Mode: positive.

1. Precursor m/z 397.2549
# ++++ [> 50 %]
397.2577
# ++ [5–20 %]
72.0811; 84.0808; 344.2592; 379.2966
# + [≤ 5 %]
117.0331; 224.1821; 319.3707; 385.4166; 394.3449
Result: Low-mass fragments fit 84.0808 C5H10N+, 72.0811 C4H10N+. Possible markers: 84.0808 (lysine or pipecolate immonium). Retention time: 3.8 min.

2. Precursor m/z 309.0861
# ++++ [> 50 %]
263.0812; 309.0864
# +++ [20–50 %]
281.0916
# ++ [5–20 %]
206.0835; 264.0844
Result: Neutral losses: CO to 281.0916, CH2O2 to 263.0812. Likely Flazin, O=C(O)c1cc2c([nH]c3ccccc32)c(-c2ccc(CO)o2)n1 (C17H12N2O4, [M+H]+). Retention time: 3.8 min.
Candidates for C17H12N2O4 [M+H]+, with the chance of each: Flazin, O=C(O)c1cc2c([nH]c3ccccc32)c(-c2ccc(CO)o2)n1, p=75%; not listed, p=25%

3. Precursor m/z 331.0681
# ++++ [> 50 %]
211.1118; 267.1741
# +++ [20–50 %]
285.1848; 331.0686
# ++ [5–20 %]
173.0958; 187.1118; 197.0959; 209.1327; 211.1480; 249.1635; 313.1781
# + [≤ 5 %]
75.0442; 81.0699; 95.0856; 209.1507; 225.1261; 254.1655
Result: Ion formula C17H12N2NaO4+; adduct and structure open. Another ion of the same compound would help confirm this. Much of the strong signal is not assigned to this ion. Retention time: 3.8 min.

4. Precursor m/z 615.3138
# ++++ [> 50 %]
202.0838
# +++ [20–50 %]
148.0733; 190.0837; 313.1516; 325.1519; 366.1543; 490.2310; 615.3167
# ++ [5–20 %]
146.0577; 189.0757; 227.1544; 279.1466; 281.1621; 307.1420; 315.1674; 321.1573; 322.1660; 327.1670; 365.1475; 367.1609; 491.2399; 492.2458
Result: Tentatively Urobilinogen, CCC1=C(C)C(Cc2[nH]c(Cc3[nH]c(CC4NC(=O)C(C)=C4CC)c(C)c3CCC(=O)O)c(CCC(=O)O)c2C)NC1=O (C33H44N4O6, [M+Na]+). Likely class: Tetrapyrroles and derivatives. Retention time: 3.8 min.
Candidates for C33H44N4O6 [M+Na]+, with the chance of each: Urobilinogen, CCC1=C(C)C(Cc2[nH]c(Cc3[nH]c(CC4NC(=O)C(C)=C4CC)c(C)c3CCC(=O)O)c(CCC(=O)O)c2C)NC1=O, p=64%; CCC1=C(C)C(Cc2[nH]c(Cc3[nH]c(CC4NC(=O)C(CC)=C4C)c(C)c3CCC(=O)O)c(CCC(=O)O)c2C)NC1=O, p=4%; not listed, p=32%

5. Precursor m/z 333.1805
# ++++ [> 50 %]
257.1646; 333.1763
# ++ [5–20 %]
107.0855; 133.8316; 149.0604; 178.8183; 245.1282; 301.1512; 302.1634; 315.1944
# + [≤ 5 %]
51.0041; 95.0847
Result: Low-mass fragments fit 107.0855 C8H11+. Tentative formulas, best first: C18H25N2O4+ (score 0.59, explains 57%). If right, neutral C18H24N2O4, [M+H]+. Retention time: 3.9 min.

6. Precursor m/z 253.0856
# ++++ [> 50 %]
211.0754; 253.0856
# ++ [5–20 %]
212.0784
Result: Neutral losses: C2H2O to 211.0754. Ion formula probably C16H13O3+. Retention time: 3.9 min.

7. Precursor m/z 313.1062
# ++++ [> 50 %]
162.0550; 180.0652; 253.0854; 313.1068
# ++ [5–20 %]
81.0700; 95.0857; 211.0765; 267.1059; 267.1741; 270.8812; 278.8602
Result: Neutral losses: C2H4O2 to 253.0854. Ion formula C18H17O5+; adduct and structure open. A better scan would help confirm this. Retention time: 3.9 min.

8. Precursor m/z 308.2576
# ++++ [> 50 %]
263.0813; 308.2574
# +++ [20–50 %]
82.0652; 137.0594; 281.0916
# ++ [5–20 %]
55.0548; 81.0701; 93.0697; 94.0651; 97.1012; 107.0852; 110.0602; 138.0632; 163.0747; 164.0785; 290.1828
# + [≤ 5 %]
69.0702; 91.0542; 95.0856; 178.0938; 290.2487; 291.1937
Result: Ion formula C19H34NO2+; adduct and structure open. A better scan would help confirm this. Much of the strong signal is not assigned to this ion. Retention time: 3.9 min.

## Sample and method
Sample origin: Mus musculus
Acquired on: Q Exactive
Preparation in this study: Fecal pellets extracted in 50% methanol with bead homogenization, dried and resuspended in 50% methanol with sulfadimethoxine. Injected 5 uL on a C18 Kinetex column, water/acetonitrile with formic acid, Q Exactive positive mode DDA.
Run details: social defeat: SHC; time: day 48; material: feces; strain: C57BL/6N; latitude and longitude as deposited: 40.10 N, 107.25 W; setting: chronic disruption of rhythms; method: C18 reverse phase, positive mode, Q Exactive; treatment: heat-killed Mycobacterium vaccae immunization (vs vehicle)
Study: ONR Primary - Stool
Tags: GNPS, stool, sleep, metabolomics
